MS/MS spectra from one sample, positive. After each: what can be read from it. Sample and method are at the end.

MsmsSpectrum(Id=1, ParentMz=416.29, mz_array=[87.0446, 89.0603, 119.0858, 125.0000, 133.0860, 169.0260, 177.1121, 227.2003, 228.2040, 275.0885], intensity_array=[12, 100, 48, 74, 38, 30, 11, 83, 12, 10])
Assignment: Fragments with one fitting formula: 119.0858 C9H11+, 89.0603 C4H9O2+, 87.0446 C4H7O2+. RT 29.3 min.

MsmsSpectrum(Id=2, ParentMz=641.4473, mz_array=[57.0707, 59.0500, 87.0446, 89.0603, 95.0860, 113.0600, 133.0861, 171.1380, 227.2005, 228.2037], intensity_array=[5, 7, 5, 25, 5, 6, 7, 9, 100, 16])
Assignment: Fragments with one fitting formula: 113.0600 C6H9O2+, 89.0603 C4H9O2+, 59.0500 C3H7O+. RT 29.4 min.

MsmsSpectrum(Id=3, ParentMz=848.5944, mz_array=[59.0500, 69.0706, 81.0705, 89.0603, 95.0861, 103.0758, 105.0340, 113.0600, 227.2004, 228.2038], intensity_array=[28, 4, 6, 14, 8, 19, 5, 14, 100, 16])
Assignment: Fragments with one fitting formula: 113.0600 C6H9O2+, 103.0758 C5H11O2+, 95.0861 C7H11+, 89.0603 C4H9O2+, 81.0705 C6H9+, 59.0500 C3H7O+. RT 29.4 min.

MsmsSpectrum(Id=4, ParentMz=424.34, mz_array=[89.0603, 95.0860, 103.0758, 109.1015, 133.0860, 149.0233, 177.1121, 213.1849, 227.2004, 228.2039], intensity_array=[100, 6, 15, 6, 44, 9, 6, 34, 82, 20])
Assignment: Fragments with one fitting formula: 109.1015 C8H13+, 103.0758 C5H11O2+, 95.0860 C7H11+, 89.0603 C4H9O2+. RT 29.4 min.

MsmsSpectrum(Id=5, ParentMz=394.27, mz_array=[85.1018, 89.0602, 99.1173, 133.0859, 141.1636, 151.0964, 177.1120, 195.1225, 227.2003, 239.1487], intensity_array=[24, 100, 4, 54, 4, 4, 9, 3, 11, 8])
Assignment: Fragments with one fitting formula: 89.0602 C4H9O2+, 85.1018 C6H13+. RT 29.4 min.

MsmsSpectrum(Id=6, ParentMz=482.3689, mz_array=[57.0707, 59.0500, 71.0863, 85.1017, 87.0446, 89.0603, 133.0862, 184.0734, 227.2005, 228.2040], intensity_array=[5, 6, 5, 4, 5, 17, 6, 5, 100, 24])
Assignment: Fragments with one fitting formula: 89.0603 C4H9O2+, 71.0863 C5H11+, 59.0500 C3H7O+, 57.0707 C4H9+. RT 29.4 min.

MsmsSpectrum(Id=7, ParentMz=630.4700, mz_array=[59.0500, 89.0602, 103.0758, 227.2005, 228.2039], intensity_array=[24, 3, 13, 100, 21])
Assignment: Best ion formula, uncertain: C31H66NO11+. What was isolated is the M+2 isotope of that ion. RT 29.4 min.

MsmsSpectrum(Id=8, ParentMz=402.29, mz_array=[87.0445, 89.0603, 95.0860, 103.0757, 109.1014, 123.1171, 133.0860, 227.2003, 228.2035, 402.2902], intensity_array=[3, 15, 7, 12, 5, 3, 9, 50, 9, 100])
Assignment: Fragments with one fitting formula: 123.1171 C9H15+, 109.1014 C8H13+, 103.0757 C5H11O2+, 95.0860 C7H11+, 89.0603 C4H9O2+, 87.0445 C4H7O2+. RT 29.4 min.

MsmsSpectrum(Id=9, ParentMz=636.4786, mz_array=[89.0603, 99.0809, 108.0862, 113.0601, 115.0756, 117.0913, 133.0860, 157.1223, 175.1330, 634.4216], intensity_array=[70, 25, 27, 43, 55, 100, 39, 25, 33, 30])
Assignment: Fragments with one fitting formula: 117.0913 C6H13O2+, 115.0756 C6H11O2+, 113.0601 C6H9O2+, 99.0809 C6H11O+, 89.0603 C4H9O2+. RT 29.4 min.

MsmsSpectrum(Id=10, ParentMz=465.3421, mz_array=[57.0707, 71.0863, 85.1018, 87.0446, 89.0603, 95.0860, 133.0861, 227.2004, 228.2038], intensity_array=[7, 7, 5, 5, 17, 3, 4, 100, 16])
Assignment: Fragments with one fitting formula: 89.0603 C4H9O2+, 85.1018 C6H13+, 71.0863 C5H11+, 57.0707 C4H9+. RT 29.4 min.

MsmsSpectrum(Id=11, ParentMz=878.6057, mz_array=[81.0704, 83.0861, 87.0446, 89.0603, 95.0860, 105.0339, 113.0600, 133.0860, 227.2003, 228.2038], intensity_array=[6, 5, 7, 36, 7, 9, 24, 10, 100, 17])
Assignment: Fragments with one fitting formula: 113.0600 C6H9O2+, 95.0860 C7H11+, 89.0603 C4H9O2+, 87.0446 C4H7O2+, 81.0704 C6H9+. RT 29.4 min.

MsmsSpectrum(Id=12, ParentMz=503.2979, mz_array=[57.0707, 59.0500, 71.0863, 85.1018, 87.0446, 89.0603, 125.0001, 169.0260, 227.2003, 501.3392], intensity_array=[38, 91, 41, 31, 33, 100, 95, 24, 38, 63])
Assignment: Fragments with one fitting formula: 89.0603 C4H9O2+, 87.0446 C4H7O2+, 85.1018 C6H13+, 71.0863 C5H11+, 59.0500 C3H7O+, 57.0707 C4H9+. RT 29.5 min.

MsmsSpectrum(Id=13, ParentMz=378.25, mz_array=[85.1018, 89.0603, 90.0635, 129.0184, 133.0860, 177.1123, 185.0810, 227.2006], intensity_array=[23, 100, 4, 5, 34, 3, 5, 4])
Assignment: Fragments with one fitting formula: 89.0603 C4H9O2+, 85.1018 C6H13+. RT 29.5 min.

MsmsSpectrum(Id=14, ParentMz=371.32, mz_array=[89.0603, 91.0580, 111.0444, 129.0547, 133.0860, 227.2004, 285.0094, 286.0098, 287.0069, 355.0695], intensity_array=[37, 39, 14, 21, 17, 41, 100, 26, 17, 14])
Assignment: Likely siloxane background ion. RT 29.5 min.

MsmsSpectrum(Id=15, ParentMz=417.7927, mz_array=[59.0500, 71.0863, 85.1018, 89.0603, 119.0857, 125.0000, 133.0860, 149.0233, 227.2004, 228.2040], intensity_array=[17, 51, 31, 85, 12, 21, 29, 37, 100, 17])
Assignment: Fragments with one fitting formula: 119.0857 C9H11+, 89.0603 C4H9O2+, 85.1018 C6H13+, 71.0863 C5H11+, 59.0500 C3H7O+. RT 29.5 min.

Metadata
Source: Theonella swinhoei
MS platform: Q Exactive
Preparation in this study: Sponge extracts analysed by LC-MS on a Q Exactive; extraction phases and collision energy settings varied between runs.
Title: Theonella swinhoei (white chemotype)
